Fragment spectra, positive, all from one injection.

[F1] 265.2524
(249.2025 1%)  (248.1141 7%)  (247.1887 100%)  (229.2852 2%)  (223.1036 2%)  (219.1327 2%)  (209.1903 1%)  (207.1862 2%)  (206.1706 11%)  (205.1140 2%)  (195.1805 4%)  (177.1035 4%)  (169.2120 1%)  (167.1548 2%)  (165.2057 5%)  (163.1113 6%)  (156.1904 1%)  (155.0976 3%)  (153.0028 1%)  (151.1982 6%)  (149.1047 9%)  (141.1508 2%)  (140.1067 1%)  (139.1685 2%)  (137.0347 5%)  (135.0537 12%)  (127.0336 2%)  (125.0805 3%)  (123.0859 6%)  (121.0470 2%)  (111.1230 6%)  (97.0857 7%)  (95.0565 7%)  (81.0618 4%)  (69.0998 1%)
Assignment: Ion formula C18H33O+; adduct and structure open. This scan alone may not settle the call. Some main peaks are unassigned, so the spectrum may be mixed. Eluted at 33.2 min.

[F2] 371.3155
(355.0719 2%)  (353.3258 4%)  (353.0406 2%)  (329.3245 7%)  (329.0056 3%)  (310.9947 4%)  (285.0113 2%)  (268.9492 6%)  (236.1220 2%)  (209.8441 2%)  (195.0361 86%)  (147.0653 14%)(C6H11O4+)  (129.0546 100%)(C6H9O3+)  (128.9532 5%)  (116.9679 16%)  (111.0440 88%)(C6H7O2+)  (109.1019 2%)  (104.9914 2%)  (101.0595 41%)(C5H9O2+)  (97.1011 5%)(C7H13+)  (95.0848 2%)
Assignment: [M+H]+ of C22H42O4, probably Di(2-ethylhexyl) adipate, CCCCC(CC)COC(=O)CCCCC(=O)OCC(CC)CCCC. Class: Fatty Acyls. Eluted at 33.2 min.
Structure candidates for C22H42O4 [M+H]+, most likely first: 79% Di(2-ethylhexyl) adipate, CCCCC(CC)COC(=O)CCCCC(=O)OCC(CC)CCCC | 5% Dioctyl adipate, CCCCCCCCOC(=O)CCCCC(=O)OCCCCCCCC | 16% not listed

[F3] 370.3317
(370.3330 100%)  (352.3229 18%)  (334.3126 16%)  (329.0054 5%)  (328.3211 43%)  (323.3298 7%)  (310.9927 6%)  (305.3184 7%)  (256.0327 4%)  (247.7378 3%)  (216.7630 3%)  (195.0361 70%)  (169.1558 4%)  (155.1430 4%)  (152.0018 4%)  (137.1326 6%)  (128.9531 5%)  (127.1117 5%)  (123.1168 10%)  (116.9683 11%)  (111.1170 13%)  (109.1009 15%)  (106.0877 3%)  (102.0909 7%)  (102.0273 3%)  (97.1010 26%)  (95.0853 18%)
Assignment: Likely formula C22H43NO3 ([M+H]+, ion C22H44NO3+). Eluted at 33.6 min.

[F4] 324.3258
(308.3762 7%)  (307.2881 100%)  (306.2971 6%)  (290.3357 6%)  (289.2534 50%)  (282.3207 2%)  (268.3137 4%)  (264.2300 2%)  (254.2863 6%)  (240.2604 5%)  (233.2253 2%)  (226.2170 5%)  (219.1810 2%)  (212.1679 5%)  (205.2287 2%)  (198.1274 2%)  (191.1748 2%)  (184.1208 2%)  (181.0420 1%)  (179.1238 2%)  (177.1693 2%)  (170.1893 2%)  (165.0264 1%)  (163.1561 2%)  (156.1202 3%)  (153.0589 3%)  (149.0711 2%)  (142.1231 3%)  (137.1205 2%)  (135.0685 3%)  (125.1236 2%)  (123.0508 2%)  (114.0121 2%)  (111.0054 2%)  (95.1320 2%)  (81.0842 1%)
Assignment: Ion formula probably C21H42NO+. Eluted at 33.7 min.

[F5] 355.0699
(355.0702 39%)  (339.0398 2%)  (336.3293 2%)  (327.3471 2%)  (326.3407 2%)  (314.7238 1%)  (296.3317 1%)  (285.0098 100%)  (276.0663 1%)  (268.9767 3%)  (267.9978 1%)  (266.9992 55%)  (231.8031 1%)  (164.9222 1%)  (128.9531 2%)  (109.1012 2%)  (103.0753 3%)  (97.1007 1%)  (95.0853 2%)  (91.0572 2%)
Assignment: Likely siloxane background ion. Eluted at 34.0 min.

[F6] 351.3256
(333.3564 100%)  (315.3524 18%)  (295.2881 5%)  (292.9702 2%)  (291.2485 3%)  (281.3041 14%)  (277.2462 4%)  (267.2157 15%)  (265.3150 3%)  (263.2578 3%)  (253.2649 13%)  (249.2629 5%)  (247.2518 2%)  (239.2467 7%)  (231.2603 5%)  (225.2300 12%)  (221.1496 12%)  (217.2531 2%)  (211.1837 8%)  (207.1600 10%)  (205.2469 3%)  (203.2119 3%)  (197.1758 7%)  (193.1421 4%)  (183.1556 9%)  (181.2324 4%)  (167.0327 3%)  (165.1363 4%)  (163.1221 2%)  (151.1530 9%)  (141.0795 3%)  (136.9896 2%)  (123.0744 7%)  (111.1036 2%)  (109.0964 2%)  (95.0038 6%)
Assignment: Ion formula C23H43O2+; adduct and structure open. This scan alone may not settle the call. Some main peaks are unassigned, so the spectrum may be mixed. Eluted at 34.2 min.

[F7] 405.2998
(387.3347 6%)  (234.9174 9%)  (218.2142 5%)  (203.9711 5%)  (185.1373 6%)  (149.0232 100%)(C8H5O3+)  (141.0933 6%)  (128.9532 18%)
Assignment: Ion formula probably C25H41O4+. This scan alone may not settle the call. Eluted at 34.3 min.

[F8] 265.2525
(265.2521 100%)(precursor)  (262.8622 1%)  (247.2422 20%)(C18H31+)  (247.2086 1%)  (242.2441 1%)  (224.9789 2%)  (223.9782 23%)  (222.9769 26%)  (207.1248 2%)  (206.9782 3%)  (206.1398 1%)  (191.1797 2%)(C14H23+)  (177.1620 2%)  (165.1642 2%)(C12H21+)  (163.1481 5%)(C12H19+)  (153.1268 1%)(C10H17O+)  (151.1481 3%)(C11H19+)  (149.1324 8%)(C11H17+)  (139.1113 2%)(C9H15O+)  (137.1327 3%)(C10H17+)  (135.1169 8%)(C10H15+)  (132.0634 1%)  (125.1324 1%)(C9H17+)  (125.0959 2%)(C8H13O+)  (123.1168 3%)(C9H15+)  (121.1011 5%)(C9H13+)  (111.1166 6%)(C8H15+)  (111.0804 3%)(C7H11O+)  (109.1010 8%)(C8H13+)  (107.0858 2%)(C8H11+)  (98.9831 1%)  (97.1009 11%)(C7H13+)  (97.0643 3%)(C6H9O+)  (95.0851 8%)(C7H11+)
Assignment: Ion formula C18H33O+; adduct and structure open. Class: Fatty Acyls. Eluted at 34.4 min.

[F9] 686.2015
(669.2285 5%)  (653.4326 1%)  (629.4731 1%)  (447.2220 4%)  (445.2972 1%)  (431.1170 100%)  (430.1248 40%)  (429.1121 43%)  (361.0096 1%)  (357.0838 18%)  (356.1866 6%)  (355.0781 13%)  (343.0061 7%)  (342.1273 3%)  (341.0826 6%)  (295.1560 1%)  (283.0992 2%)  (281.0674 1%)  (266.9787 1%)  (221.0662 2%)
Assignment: Likely siloxane background ion. This scan alone may not settle the call. Eluted at 34.5 min.

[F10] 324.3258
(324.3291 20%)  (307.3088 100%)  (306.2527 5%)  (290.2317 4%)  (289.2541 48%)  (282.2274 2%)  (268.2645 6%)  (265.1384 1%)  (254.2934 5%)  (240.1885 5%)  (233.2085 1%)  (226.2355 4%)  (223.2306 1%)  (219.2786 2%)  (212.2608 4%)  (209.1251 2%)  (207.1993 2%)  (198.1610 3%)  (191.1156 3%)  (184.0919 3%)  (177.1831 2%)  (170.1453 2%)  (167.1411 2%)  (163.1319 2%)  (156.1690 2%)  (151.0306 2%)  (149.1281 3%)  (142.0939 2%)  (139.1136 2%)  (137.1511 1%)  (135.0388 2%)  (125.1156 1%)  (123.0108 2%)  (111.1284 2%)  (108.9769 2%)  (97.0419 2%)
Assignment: Ion formula C21H42NO+; adduct and structure open. This scan alone may not settle the call. Some main peaks are unassigned, so the spectrum may be mixed. Eluted at 34.7 min.

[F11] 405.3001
(371.2832 3%)  (329.2773 3%)  (157.0175 3%)  (152.9414 3%)  (149.1308 3%)  (149.0234 100%)(C8H5O3+)  (128.9531 7%)  (128.9116 2%)  (126.0300 3%)
Assignment: Ion formula probably C25H41O4+. Class: Benzene and substituted derivatives. This scan alone may not settle the call. Eluted at 35.3 min.

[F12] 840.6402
(255.2320 12%)(C16H31O2+)  (227.2006 100%)(C14H27O2+)  (207.9988 2%)  (199.1697 12%)(C12H23O2+)  (184.0729 2%)
Assignment: [M+NH4]+ of C44H86O13; a weak lead is CCCCCCCCCCCC(=O)OCCOCCOCCOCCOCCOCCOCCOCCOCCOCCOC(=O)CCCCCCCCCCC or something close to it. Eluted at 35.7 min.
Structure candidates for C44H86O13 [M+NH4]+, most likely first: 39% CCCCCCCCCCCC(=O)OCCOCCOCCOCCOCCOCCOCCOCCOCCOCCOC(=O)CCCCCCCCCCC | 7% CCCCCCCCCCCCCC(=O)OCCOCCOCCOCCOCCOCCOCCOCCOCCOCCOC(=O)CCCCCCCCC (in silico) | 54% not listed

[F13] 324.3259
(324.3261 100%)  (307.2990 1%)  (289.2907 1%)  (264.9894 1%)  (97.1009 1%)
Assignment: Ion formula C21H42NO+; adduct and structure open. Eluted at 36.2 min.

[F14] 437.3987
(437.3983 42%)(precursor)  (383.3513 29%)(C24H47O3+)  (365.3416 76%)(C24H45O2+)  (347.3308 100%)(C24H43O+)  (337.3466 48%)(C23H45O+)  (329.3210 35%)  (319.3354 22%)(C23H43+)  (277.2522 9%)(C19H33O+)  (263.2371 7%)(C18H31O+)  (249.2212 9%)(C17H29O+)  (235.2078 7%)  (203.1781 8%)  (179.1424 7%)(C12H19O+)  (177.1637 8%)(C13H21+)  (167.1432 7%)(C11H19O+)  (165.1631 11%)(C12H21+)  (163.1483 16%)(C12H19+)  (161.1327 8%)(C12H17+)  (153.1268 11%)(C10H17O+)  (151.1481 13%)(C11H19+)  (151.1127 8%)(C10H15O+)  (149.1320 13%)(C11H17+)  (139.1125 8%)(C9H15O+)  (137.1326 21%)(C10H17+)  (135.1170 14%)(C10H15+)  (128.9540 18%)  (125.1324 23%)(C9H17+)  (125.0961 8%)(C8H13O+)  (123.1165 33%)(C9H15+)  (121.1008 17%)(C9H13+)  (111.1167 62%)(C8H15+)  (109.1011 40%)(C8H13+)  (107.0850 8%)(C8H11+)  (98.9842 7%)  (97.1009 93%)(C7H13+)  (95.0852 37%)(C7H11+)
Assignment: Ion formula probably C28H53O3+. Eluted at 36.4 min.

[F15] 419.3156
(417.0139 6%)  (382.9210 5%)  (363.2011 15%)  (307.1328 10%)  (157.0730 6%)  (149.0233 100%)(C8H5O3+)  (135.1160 5%)(C10H15+)  (128.9537 22%)
Assignment: Likely formula C26H42O4 ([M+H]+, ion C26H43O4+). Class: Benzene and substituted derivatives. Eluted at 36.7 min.
Structure candidates for C26H42O4 [M+H]+, most likely first: 18% Diisononyl phthalate, CC(C)CCCCCCOC(=O)c1ccccc1C(=O)OCCCCCCC(C)C | 5% Octyl decyl phthalate, CCCCCCCCCCOC(=O)c1ccccc1C(=O)OCCCCCCCC | 3% Dinonyl phthalate, CCCCCCCCCOC(=O)c1ccccc1C(=O)OCCCCCCCCC | 74% not listed

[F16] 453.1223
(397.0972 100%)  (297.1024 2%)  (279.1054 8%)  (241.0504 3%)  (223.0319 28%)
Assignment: Formula candidates: C22H21N4O5S+ (score 0.46, explains 100%); C16H22N4NaO10+ (score 0.19, explains 100%). Eluted at 37.2 min.

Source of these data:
Species: Homo sapiens
Instrument: LTQ Orbitrap Velos
Study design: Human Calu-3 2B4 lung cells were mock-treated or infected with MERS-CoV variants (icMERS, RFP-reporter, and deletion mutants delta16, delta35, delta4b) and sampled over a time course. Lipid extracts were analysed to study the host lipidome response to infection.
This injection: treatment: MERS-CoV expressing RFP infection; time: 3 hours; material: Calu-3 2B4 cells; method: lipidomics, positive mode
Title: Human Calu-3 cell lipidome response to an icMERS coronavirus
